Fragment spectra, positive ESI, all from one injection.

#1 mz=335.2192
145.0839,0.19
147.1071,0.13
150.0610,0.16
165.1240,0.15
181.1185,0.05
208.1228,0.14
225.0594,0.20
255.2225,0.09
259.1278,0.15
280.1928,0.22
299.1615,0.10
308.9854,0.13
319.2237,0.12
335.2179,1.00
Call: Tentative composition C18H32NaO4+. This ion alone may not settle the call. Elutes at 327 s.

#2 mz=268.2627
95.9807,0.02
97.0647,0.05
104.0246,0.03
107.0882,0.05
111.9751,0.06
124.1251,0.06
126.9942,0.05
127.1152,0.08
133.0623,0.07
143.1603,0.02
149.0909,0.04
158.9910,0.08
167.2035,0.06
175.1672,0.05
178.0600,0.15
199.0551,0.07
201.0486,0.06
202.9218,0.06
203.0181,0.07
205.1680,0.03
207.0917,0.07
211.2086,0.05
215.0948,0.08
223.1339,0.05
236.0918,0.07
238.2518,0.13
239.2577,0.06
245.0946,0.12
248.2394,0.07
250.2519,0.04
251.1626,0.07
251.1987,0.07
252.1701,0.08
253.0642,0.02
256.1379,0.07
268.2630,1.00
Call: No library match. No confident formula. Mass differences fit H2O to 250.2519, CH2O to 238.2518. Low-mass fragments fit 97.0647 C6H9O+. Elutes at 322 s.

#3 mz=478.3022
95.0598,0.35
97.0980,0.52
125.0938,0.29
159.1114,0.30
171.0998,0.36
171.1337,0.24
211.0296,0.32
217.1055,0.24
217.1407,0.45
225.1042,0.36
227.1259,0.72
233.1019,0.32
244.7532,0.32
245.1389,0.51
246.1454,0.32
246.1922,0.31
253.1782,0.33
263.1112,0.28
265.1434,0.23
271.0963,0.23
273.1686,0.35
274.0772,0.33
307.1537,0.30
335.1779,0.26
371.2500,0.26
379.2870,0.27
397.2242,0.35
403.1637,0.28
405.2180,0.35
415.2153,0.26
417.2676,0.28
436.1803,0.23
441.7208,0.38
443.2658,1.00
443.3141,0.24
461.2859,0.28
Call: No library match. No confident formula. Mass differences fit H2O + NH3 to 443.2658. Low-mass fragments fit 95.0598 C5H7N2+. Elutes at 319 s.

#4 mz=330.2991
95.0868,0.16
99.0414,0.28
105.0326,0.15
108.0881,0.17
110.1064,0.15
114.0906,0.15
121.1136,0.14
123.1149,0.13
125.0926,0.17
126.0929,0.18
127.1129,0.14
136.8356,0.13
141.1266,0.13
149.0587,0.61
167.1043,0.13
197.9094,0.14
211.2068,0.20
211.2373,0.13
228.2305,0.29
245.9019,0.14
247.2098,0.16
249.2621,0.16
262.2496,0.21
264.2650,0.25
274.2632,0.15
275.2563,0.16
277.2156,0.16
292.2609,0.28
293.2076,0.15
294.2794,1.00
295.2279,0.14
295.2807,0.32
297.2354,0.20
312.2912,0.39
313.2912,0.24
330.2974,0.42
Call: The ion is C19H40NO3+. A better scan would help confirm this. Elutes at 316 s.

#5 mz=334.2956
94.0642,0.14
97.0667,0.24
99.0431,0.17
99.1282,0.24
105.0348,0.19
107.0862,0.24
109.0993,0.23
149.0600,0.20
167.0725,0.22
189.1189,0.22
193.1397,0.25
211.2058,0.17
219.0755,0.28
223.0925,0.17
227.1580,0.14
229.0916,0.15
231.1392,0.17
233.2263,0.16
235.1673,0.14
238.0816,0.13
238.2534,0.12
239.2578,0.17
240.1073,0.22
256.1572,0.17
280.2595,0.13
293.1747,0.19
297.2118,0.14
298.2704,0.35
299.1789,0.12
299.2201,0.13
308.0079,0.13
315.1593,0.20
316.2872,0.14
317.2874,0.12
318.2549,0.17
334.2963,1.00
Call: Tentative composition C18H40NO4+. A better scan would help confirm this. Much of the strong signal is not assigned to this ion. Elutes at 308 s.

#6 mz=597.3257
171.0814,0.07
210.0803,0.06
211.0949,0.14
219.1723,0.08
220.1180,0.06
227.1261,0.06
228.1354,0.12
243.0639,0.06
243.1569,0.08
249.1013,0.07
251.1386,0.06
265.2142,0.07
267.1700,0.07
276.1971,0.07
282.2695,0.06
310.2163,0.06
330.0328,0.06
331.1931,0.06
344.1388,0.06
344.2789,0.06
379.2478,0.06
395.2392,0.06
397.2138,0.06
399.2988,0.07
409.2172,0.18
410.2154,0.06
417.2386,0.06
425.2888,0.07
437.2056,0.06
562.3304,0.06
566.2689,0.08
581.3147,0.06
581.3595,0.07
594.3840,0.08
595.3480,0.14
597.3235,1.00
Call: The ion is C29H50NaO11+. This ion alone may not settle the call. Elutes at 318 s.

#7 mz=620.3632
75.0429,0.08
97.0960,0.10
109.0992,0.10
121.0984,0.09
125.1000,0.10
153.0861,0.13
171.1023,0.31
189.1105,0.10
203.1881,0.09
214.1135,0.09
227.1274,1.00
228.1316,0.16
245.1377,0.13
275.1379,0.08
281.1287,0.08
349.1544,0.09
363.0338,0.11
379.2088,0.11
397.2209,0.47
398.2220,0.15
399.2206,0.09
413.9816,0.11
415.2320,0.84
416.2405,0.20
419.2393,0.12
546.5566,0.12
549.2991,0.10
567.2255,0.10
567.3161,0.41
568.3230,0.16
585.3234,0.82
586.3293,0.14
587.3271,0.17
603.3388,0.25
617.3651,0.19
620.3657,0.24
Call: Tentative composition C30H54NO12+. Elutes at 324 s.
Annotated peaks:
- 171.1023 C9H15O3+
- 227.1274 C12H19O4+
- 245.1377 C12H21O5+
- 397.2209 C21H33O7+
- 399.2206 C17H35O10+
- 415.2320 C21H35O8+
- 416.2405 C21H36O8+•
- 567.3161 C30H47O10+
- 568.3230 C30H48O10+•
- 603.3388 C30H51O12+
- 620.3657 C30H54NO12+ (precursor)

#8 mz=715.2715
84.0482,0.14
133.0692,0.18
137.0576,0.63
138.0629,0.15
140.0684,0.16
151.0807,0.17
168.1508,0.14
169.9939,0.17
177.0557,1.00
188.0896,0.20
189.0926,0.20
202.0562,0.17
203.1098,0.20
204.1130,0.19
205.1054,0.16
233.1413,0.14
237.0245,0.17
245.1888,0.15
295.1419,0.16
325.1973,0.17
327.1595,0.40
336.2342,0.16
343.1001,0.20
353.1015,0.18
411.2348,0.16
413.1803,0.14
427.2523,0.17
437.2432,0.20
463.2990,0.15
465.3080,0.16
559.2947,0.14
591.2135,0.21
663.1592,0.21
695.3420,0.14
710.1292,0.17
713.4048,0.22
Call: Tentative composition C38H44NaO12+. A better scan would help confirm this. Elutes at 325 s.

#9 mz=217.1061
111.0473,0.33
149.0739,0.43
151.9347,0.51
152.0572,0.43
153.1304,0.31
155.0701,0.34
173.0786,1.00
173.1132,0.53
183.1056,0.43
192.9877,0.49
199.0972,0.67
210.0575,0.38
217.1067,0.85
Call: Tentative composition C9H14N4NaO+. The call may need more than this one scan. Elutes at 326 s.

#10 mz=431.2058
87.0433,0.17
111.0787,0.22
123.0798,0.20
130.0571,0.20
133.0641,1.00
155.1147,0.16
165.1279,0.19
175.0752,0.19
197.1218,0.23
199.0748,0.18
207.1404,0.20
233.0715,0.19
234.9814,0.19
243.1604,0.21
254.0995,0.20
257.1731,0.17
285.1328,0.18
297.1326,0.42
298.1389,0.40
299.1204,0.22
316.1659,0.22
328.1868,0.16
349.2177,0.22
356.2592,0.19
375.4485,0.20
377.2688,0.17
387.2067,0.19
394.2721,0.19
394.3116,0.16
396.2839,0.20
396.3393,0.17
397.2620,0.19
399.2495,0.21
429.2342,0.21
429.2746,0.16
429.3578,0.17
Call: Tentative composition C24H31O7+. A better scan would help confirm this. Much of the strong signal is not assigned to this ion. Elutes at 308 s.

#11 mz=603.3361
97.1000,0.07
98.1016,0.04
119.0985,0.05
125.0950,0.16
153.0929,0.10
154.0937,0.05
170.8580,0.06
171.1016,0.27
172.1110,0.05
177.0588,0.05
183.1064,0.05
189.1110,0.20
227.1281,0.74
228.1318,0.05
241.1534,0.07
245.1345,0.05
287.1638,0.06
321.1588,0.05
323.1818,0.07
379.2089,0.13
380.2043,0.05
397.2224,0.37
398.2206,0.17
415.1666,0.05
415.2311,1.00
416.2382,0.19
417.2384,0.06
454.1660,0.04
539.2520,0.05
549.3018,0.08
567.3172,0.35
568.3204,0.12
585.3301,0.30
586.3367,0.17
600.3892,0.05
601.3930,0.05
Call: Tentative composition C30H51O12+. This ion alone may not settle the call. Elutes at 323 s.
Annotated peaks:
- 171.1016 C9H15O3+
- 227.1281 C12H19O4+
- 287.1638 C18H23O3+
- 397.2224 C21H33O7+
- 415.2311 C21H35O8+
- 567.3172 C30H47O10+
- 586.3367 C30H50O11+•

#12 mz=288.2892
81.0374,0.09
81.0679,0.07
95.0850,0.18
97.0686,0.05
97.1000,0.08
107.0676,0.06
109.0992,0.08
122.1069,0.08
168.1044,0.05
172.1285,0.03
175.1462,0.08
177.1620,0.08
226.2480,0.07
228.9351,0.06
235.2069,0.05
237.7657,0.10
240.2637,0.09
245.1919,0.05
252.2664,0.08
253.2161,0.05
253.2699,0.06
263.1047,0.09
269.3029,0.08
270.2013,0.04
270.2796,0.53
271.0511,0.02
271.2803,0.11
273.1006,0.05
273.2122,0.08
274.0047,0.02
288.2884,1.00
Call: The ion is C17H38NO2+. A better scan would help confirm this. Elutes at 331 s.

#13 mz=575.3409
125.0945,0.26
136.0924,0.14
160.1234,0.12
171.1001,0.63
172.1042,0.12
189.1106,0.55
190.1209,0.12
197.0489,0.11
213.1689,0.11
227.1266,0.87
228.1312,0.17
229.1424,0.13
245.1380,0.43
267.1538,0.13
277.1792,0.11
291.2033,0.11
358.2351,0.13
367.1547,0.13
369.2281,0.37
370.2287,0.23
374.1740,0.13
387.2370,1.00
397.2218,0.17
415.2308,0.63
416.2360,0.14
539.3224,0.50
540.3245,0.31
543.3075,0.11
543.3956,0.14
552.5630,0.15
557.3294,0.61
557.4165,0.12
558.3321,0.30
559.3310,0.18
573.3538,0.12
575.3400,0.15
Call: Ion C29H51O11+, likely [M+H]+ of C29H50O11; structure open. Elutes at 318 s.

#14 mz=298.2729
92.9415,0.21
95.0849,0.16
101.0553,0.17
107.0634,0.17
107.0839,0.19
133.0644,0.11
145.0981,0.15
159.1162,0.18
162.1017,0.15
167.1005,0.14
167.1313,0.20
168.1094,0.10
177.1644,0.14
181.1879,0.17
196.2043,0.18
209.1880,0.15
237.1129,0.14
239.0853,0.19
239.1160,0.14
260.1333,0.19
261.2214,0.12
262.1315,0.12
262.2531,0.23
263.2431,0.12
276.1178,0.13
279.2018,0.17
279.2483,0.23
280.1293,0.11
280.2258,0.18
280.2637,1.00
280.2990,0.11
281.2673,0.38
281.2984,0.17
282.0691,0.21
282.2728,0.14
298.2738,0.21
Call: The ion is C18H36NO2+. A better scan would help confirm this. Much of the strong signal is not assigned to this ion. Elutes at 317 s.

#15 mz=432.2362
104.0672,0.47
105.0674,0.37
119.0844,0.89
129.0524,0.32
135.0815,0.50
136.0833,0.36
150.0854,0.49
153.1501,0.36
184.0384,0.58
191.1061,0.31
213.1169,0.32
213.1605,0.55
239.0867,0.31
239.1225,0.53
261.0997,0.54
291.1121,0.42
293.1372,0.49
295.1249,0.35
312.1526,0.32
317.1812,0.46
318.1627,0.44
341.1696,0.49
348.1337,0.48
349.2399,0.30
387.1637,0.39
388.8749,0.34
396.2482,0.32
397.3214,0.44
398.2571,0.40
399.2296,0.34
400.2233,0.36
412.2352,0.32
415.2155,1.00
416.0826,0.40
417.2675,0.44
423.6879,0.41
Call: The ion is C24H34NO6+. A better scan would help confirm this. Elutes at 325 s.

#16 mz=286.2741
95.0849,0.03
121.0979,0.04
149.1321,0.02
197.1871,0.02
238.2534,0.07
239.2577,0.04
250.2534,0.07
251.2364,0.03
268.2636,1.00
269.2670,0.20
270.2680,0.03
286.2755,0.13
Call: Tentatively the lipid SPB 17:1;O2 (C17H35NO2, [M+H]+). A better scan would help confirm this. Elutes at 322 s.
Annotated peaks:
- 238.2534 C16H32N+
- 250.2534 C17H32N+
- 268.2636 C17H34NO+
- 286.2755 C17H36NO2+ (precursor)

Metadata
Organism: Homo sapiens
Mass spectrometer: maXis
Material: skin swab
Method: C18 reverse phase, ESI positive, maXis
Extract: ethanol-water (1:1)
Clinical group: psoriasis
Project: Metabolites of psoriasis vs healthy skin Pilot study
